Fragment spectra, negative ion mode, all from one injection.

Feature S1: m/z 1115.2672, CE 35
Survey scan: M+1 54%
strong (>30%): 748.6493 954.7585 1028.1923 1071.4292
Tentative composition C54H51O26-. Another ion of the same compound would help confirm this. Some main peaks are unassigned, so the spectrum may be mixed. Retention 3319 s.

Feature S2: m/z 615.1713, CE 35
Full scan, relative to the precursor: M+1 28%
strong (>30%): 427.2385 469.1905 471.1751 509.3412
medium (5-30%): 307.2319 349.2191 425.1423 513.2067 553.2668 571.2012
Composition C30H31O14-; not identified further. A better scan would help confirm this. Some main peaks are unassigned, so the spectrum may be mixed. Retention 3319 s.

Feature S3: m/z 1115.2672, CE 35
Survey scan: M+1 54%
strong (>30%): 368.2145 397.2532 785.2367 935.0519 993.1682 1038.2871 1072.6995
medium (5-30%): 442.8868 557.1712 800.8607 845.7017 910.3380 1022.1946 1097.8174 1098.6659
Tentative composition C54H51O26-. Another ion of the same compound would help confirm this. Some main peaks are unassigned, so the spectrum may be mixed. Retention 3319 s.

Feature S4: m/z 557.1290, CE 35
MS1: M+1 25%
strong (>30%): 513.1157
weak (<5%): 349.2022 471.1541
Tentative composition C27H25O13-. A better scan would help confirm this. Some main peaks are unassigned, so the spectrum may be mixed. Retention 3320 s.

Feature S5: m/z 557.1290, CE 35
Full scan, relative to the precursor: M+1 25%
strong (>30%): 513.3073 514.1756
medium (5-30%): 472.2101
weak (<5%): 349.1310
Tentative composition C27H25O13-. A better scan would help confirm this. Some main peaks are unassigned, so the spectrum may be mixed. Retention 3320 s.

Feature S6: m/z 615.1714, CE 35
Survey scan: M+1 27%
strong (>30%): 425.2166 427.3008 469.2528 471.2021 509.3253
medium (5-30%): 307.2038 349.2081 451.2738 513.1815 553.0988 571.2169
Composition C30H31O14-; not identified further. A better scan would help confirm this. Some main peaks are unassigned, so the spectrum may be mixed. Retention 3321 s.

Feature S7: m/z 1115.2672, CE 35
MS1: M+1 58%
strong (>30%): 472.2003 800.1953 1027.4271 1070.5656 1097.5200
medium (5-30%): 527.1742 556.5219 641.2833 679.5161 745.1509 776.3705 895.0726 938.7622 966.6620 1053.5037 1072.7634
Tentative composition C54H51O26-. Another ion of the same compound would help confirm this. Some main peaks are unassigned, so the spectrum may be mixed. Retention 3321 s.

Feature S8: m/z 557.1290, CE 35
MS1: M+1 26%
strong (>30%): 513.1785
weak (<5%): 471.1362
Tentative composition C27H25O13-. A better scan would help confirm this. Some main peaks are unassigned, so the spectrum may be mixed. Retention 3322 s.

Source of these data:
Listed for the study as a whole: Petroselinum crispum, blank sample
Mass spectrometer: LTQ-FT (Thermo Fisher Scientific)
Sample: tissue: shoot; treatment: cultivation shelf grown; cultivar: Paramount; organism: Petroselinum crispum
Title: LC-MS analysis of parsley
